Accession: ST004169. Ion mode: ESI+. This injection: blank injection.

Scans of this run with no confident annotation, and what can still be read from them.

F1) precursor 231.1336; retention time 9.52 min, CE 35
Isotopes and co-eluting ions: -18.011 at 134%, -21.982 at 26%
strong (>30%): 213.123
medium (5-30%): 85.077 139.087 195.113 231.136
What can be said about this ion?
Ion formula probably C10H19N2O4+.
Assigned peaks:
  m/z 231.136 C10H19N2O4+ (precursor)
  m/z 213.123 C10H17N2O3+
  m/z 195.113 C10H15N2O2+
  m/z 139.087 C7H11N2O+
  m/z 85.077 C4H9N2+

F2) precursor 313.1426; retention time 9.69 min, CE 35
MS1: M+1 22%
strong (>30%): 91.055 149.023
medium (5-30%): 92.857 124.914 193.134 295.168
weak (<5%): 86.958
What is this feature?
Likely Benzyl butyl phthalate, CCCCOC(=O)c1ccccc1C(=O)OCc1ccccc1 or a close isomer (C19H20O4, [M+H]+). Class: Benzene and substituted derivatives.
Structure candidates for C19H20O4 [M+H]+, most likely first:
  0.85 Benzyl butyl phthalate, CCCCOC(=O)c1ccccc1C(=O)OCc1ccccc1
  0.15 none of these
Assigned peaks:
  m/z 149.023 C8H5O3+
  m/z 91.055 C7H7+

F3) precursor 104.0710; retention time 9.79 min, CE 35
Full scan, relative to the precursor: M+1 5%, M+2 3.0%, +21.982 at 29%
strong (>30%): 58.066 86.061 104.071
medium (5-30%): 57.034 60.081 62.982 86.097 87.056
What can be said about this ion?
[M+H]+ of C4H9NO2; a weak lead is 3-aminoisobutanoic acid, CC(CN)C(=O)O or something close to it.
Structure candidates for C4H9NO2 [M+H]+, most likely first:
  0.34 3-aminoisobutanoic acid, CC(CN)C(=O)O
  0.66 none of these
Assigned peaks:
  m/z 104.071 C4H10NO2+ (precursor)
  m/z 86.061 C4H8NO+
  m/z 60.081 C3H10N+
  m/z 58.066 C3H8N+
  m/z 57.034 C3H5O+

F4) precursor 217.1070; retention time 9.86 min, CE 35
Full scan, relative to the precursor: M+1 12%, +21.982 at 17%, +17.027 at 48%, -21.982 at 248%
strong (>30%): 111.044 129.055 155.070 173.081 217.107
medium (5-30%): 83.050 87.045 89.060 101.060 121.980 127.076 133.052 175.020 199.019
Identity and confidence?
[M+H]+ of C10H16O5; best candidate, uncertain: Lactone G (AA-DEG), O=C1CCCCC(=O)OCCOCCO1.
Structure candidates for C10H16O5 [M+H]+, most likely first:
  0.61 Lactone G (AA-DEG), O=C1CCCCC(=O)OCCOCCO1
  0.39 none of these
Assigned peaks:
  m/z 217.107 C10H17O5+ (precursor)
  m/z 173.081 C8H13O4+
  m/z 155.070 C8H11O3+
  m/z 129.055 C6H9O3+
  m/z 127.076 C7H11O2+
  m/z 111.044 C6H7O2+
  m/z 101.060 C5H9O2+
  m/z 89.060 C4H9O2+
  m/z 87.045 C4H7O2+
  m/z 83.050 C5H7O+

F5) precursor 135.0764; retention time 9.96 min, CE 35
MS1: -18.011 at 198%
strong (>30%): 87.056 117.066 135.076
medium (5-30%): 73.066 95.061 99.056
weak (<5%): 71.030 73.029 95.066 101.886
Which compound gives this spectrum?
C4H11N2O3+; most likely C4H10N2O3 as [M+H]+. No structure assigned.
Assigned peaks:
  m/z 135.076 C4H11N2O3+ (precursor)
  m/z 117.066 C4H9N2O2+
  m/z 99.056 C4H7N2O+
  m/z 87.056 C3H7N2O+
  m/z 73.029 C3H5O2+

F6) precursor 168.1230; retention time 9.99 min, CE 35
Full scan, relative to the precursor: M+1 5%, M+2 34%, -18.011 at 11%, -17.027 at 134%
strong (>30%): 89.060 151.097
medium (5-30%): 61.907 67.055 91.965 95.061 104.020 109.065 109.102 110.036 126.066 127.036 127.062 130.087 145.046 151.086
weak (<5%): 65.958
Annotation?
[M+NH4]+ of C6H14O4; a weak lead is Triethylene glycol, OCCOCCOCCO or something close to it.
Structure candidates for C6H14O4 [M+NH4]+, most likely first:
  0.49 Triethylene glycol, OCCOCCOCCO
  0.51 none of these
Assigned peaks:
  m/z 151.097 C6H15O4+
  m/z 89.060 C4H9O2+
  m/z 67.055 C5H7+

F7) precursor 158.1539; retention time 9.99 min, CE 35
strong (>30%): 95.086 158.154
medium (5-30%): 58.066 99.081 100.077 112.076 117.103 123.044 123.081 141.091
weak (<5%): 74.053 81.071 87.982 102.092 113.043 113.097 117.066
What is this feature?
C9H20NO+; most likely C9H19NO as [M+H]+. No structure assigned. The spectrum may be mixed.
Assigned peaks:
  m/z 158.154 C9H20NO+ (precursor)
  m/z 113.097 C7H13O+
  m/z 102.092 C5H12NO+
  m/z 100.077 C5H10NO+
  m/z 99.081 C6H11O+
  m/z 95.086 C7H11+
  m/z 81.071 C6H9+
  m/z 58.066 C3H8N+

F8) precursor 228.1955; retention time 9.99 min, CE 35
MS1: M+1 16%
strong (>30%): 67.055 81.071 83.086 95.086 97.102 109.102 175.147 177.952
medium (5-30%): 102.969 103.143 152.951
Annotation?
The ion is C13H26NO2+. This scan alone may not settle the call.
Assigned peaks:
  m/z 175.147 C13H19+
  m/z 109.102 C8H13+
  m/z 97.102 C7H13+
  m/z 95.086 C7H11+
  m/z 83.086 C6H11+
  m/z 81.071 C6H9+
  m/z 67.055 C5H7+

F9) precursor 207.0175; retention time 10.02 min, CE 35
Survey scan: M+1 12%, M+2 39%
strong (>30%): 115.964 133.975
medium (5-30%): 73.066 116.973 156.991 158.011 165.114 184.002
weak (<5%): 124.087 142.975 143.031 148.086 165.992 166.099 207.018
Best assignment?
Reads as inorganic or metal-containing ion.

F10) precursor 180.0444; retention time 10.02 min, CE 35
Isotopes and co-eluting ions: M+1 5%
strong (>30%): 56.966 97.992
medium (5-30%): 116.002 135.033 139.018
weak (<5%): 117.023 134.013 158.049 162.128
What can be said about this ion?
Reads as calcium adduct ion (CaC6H10N3O+).

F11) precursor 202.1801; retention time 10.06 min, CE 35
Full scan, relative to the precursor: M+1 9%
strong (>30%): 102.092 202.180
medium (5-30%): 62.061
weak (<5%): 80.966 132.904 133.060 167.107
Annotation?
Likely 4-Hydroxy-1-(2-hydroxyethyl)-2,2,6,6-tetramethylpiperidine, CC1(C)CC(O)CC(C)(C)N1CCO or a close isomer (C11H23NO2, [M+H]+).
Structure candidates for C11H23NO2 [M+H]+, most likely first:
  0.28 4-Hydroxy-1-(2-hydroxyethyl)-2,2,6,6-tetramethylpiperidine, CC1(C)CC(O)CC(C)(C)N1CCO
  0.72 none of these
Assigned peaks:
  m/z 202.180 C11H24NO2+ (precursor)
  m/z 102.092 C5H12NO+
  m/z 62.061 C2H8NO+

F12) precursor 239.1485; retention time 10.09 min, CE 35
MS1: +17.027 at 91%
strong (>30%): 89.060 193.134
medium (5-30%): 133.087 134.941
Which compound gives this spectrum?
[M+H]+ of C10H22O6; best candidate, uncertain: pentaethylene glycol, OCCOCCOCCOCCOCCO.
Structure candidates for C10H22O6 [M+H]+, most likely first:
  0.54 pentaethylene glycol, OCCOCCOCCOCCOCCO
  0.46 none of these
Assigned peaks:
  m/z 133.087 C6H13O3+
  m/z 89.060 C4H9O2+

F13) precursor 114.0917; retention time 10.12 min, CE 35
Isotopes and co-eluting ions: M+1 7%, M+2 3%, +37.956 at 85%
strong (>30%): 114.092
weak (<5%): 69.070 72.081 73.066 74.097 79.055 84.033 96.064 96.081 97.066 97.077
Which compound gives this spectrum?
[M+H]+ of C6H11NO; best candidate, uncertain: Caprolactam, OC1=NCCCCC1.
Structure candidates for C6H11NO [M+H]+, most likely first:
  0.69 Caprolactam, OC1=NCCCCC1
  0.31 none of these
Assigned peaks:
  m/z 114.092 C6H12NO+ (precursor)
  m/z 97.066 C6H9O+
  m/z 96.081 C6H10N+
  m/z 79.055 C6H7+
  m/z 73.066 C4H9O+
  m/z 72.081 C4H10N+
  m/z 69.070 C5H9+

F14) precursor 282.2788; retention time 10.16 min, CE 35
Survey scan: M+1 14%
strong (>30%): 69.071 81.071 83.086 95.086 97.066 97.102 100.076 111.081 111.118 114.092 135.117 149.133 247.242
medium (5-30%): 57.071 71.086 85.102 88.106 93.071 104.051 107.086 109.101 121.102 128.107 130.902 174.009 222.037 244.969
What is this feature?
C18H36NO+; most likely C18H35NO as [M+H]+. No structure assigned.
Assigned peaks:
  m/z 247.242 C18H31+
  m/z 149.133 C11H17+
  m/z 135.117 C10H15+
  m/z 128.107 C7H14NO+
  m/z 121.102 C9H13+
  m/z 114.092 C6H12NO+
  m/z 111.118 C8H15+
  m/z 111.081 C7H11O+
  m/z 109.101 C8H13+
  m/z 107.086 C8H11+
  m/z 100.076 C5H10NO+
  m/z 97.102 C7H13+
  m/z 97.066 C6H9O+
  m/z 95.086 C7H11+
  m/z 93.071 C7H9+
  m/z 85.102 C6H13+
  m/z 83.086 C6H11+
  m/z 81.071 C6H9+
  m/z 71.086 C5H11+
  m/z 69.071 C5H9+
  m/z 57.071 C4H9+

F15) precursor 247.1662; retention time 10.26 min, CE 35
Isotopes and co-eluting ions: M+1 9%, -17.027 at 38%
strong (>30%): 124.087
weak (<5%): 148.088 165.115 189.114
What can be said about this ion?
Ion formula probably C12H19N6+. This scan alone may not settle the call.
Assigned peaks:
  m/z 124.087 C6H10N3+

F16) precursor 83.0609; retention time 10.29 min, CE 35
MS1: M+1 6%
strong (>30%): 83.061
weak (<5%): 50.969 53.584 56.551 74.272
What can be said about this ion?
Ion formula probably C4H7N2+. Another ion of the same compound would help confirm this.
